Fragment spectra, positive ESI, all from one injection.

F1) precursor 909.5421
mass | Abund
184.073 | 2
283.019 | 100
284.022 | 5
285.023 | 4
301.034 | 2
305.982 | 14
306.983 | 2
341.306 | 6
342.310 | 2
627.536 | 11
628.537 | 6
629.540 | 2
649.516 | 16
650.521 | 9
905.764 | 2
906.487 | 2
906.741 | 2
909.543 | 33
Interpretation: Tentatively the lipid PI 38:4 (C47H83O13P, [M+Na]+). Estimated probability 0.57. tR 10.3 min.
Peaks: 283.019 = C6H13NaO9P+; 341.306 = C21H41O3+; 909.543 = C47H83NaO13P+ (precursor)

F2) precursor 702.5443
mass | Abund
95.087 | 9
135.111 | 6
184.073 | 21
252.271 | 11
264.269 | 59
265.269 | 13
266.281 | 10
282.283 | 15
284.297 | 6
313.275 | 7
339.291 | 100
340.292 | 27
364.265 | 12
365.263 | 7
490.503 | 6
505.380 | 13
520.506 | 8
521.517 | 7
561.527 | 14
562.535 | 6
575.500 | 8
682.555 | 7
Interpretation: Tentative composition C39H77NO7P+. Estimated probability 0.79. tR 10.5 min.
Peaks: 95.087 = C7H11+; 184.073 = C5H15NO4P+; 252.271 = C17H34N+; 264.269 = C18H34N+; 284.297 = C18H38NO+; 313.275 = C19H37O3+; 339.291 = C21H39O3+; 490.503 = C33H64NO+; 561.527 = C37H69O3+; 562.535 = C33H73NO3P+

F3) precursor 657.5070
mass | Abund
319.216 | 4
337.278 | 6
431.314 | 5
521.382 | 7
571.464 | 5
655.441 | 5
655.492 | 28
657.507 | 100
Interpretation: Composition C39H70NaO6+; not identified further. A better scan would help confirm this. tR 10.7 min.

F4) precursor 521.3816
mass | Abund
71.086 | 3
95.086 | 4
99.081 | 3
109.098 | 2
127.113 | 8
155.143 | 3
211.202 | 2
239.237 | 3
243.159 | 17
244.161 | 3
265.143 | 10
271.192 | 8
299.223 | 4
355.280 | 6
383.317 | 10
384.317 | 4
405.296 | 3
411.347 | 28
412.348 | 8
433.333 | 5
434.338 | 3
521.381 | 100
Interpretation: By mass alone: 99.081 C6H11O+, 95.086 C7H11+, 71.086 C5H11+. No formula scored well. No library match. tR 10.8 min.

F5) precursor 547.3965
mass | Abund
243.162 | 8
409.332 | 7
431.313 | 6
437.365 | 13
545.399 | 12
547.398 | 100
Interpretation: Composition C31H56NaO6+; not identified further. A better scan would help confirm this. tR 10.8 min.

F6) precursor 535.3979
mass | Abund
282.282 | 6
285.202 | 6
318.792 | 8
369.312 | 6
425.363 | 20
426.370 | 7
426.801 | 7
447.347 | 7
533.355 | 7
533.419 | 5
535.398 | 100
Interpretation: Composition C30H56NaO6+; not identified further. A better scan would help confirm this. tR 11.0 min.

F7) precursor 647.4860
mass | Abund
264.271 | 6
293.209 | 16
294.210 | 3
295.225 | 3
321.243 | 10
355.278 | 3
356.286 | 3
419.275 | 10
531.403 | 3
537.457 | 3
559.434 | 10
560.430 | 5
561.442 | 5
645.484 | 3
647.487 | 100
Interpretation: Tentative composition C37H68NaO7+. A better scan would help confirm this. tR 11.1 min.

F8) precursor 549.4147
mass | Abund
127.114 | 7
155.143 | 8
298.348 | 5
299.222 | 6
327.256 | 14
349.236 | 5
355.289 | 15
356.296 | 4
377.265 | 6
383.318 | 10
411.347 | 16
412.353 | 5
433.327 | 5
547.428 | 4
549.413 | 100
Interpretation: Tentative composition C31H58NaO6+. A better scan would help confirm this. tR 11.2 min.

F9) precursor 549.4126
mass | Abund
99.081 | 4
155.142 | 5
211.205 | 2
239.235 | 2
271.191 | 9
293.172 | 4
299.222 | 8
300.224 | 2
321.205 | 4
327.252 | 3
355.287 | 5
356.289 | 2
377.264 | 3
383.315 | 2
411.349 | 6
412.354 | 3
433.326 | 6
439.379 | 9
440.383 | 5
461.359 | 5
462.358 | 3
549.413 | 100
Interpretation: Tentative composition C31H58NaO6+. tR 11.2 min.
Peaks: 99.081 = C6H11O+; 271.191 = C15H27O4+; 299.222 = C15H32NaO4+; 321.205 = C17H30NaO4+; 327.252 = C17H36NaO4+; 355.287 = C21H39O4+; 383.315 = C21H44NaO4+; 411.349 = C25H47O4+; 549.413 = C31H58NaO6+ (precursor)

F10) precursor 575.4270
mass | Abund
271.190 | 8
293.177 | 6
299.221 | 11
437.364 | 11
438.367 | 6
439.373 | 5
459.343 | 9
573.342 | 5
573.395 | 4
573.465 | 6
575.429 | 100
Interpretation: Likely formula C33H60O6 ([M+Na]+, ion C33H60NaO6+). A better scan would help confirm this. Estimated probability 0.88. tR 11.2 min.
Peaks: 271.190 = C13H28NaO4+; 293.177 = C17H25O4+; 299.221 = C15H32NaO4+; 575.429 = C33H60NaO6+ (precursor)

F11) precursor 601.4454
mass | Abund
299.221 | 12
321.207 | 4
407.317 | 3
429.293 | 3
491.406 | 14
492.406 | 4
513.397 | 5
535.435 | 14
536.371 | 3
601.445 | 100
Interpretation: Tentative composition C35H62NaO6+. tR 11.3 min.
Peaks: 299.221 = C15H32NaO4+; 321.207 = C19H29O4+; 535.435 = C31H60NaO5+ loss of C4H2O; 601.445 = C35H62NaO6+ (precursor)

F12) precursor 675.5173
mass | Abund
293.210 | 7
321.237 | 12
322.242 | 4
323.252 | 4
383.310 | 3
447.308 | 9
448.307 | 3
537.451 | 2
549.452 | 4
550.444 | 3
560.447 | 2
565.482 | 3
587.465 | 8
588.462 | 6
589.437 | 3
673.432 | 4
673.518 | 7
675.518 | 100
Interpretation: Tentative composition C39H72NaO7+. A better scan would help confirm this. tR 11.6 min.

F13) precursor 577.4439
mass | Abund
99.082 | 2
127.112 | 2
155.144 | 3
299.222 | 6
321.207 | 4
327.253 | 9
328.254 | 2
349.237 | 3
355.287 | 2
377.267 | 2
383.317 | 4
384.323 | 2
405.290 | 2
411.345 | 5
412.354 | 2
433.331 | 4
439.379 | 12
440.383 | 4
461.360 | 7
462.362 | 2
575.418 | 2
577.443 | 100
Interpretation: By mass alone: 155.144 C10H19O+. No formula scored well. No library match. tR 11.7 min.

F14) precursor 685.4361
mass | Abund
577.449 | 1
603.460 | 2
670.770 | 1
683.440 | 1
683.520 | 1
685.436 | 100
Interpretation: Composition C42H63NaO4P+; not identified further. This ion alone may not settle the call. tR 11.7 min.

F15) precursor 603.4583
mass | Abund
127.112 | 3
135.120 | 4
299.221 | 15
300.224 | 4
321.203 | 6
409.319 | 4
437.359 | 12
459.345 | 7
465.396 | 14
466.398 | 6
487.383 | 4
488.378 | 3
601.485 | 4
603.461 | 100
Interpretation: Tentative composition C35H64NaO6+. A better scan would help confirm this. tR 11.7 min.

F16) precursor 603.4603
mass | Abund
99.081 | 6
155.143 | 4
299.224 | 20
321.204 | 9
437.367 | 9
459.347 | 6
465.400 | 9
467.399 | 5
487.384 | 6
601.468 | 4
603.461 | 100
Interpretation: Tentative composition C35H64NaO6+. tR 11.8 min.
Peaks: 99.081 = C6H11O+; 299.224 = C17H31O4+; 437.367 = C27H49O4+; 459.347 = C27H48NaO4+; 603.461 = C35H64NaO6+ (precursor)

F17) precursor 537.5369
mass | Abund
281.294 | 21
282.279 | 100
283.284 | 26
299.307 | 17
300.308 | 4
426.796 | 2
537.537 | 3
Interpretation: Composition C34H69N2O2+; not identified further. tR 12.0 min.

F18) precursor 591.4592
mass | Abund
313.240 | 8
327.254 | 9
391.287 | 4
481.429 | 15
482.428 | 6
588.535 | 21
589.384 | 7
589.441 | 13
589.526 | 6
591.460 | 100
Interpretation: Tentative composition C34H64NaO6+. tR 12.1 min.

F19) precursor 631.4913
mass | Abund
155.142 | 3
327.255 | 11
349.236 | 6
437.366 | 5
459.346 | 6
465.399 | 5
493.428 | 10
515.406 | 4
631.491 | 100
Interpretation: Tentative composition C37H68NaO6+. tR 12.4 min.
Peaks: 327.255 = C19H35O4+; 349.236 = C19H34NaO4+; 437.366 = C27H49O4+; 459.346 = C27H48NaO4+; 493.428 = C31H57O4+; 631.491 = C37H68NaO6+ (precursor)

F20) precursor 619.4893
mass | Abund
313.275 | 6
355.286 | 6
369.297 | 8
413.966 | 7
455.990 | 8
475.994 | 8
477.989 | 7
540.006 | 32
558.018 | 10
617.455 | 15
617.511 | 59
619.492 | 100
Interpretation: Composition C36H68NaO6+; not identified further. A better scan would help confirm this. tR 12.7 min.

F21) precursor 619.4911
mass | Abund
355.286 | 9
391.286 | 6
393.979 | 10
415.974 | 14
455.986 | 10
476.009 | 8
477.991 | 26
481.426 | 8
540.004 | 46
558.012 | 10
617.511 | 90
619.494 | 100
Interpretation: Composition C36H68NaO6+; not identified further. A better scan would help confirm this. Much of the strong signal is not assigned to this ion. tR 12.7 min.

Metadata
Source given for the study: food metagenome
MS platform: maXis
Preparation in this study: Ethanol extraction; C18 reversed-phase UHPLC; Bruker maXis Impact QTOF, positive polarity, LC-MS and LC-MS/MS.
Study design: Untargeted metabolomics of food samples from an Amazonian community along an urbanization gradient, compared with foods from a New York setting. Foods were extracted in ethanol and profiled by LC-MS/MS; no intervention design.
Setting: New York food
Method: C18 RP-UHPLC, maXis Impact, positive mode
Extract: ethanol
Material: food
Title: UrbanizationGradient Foods
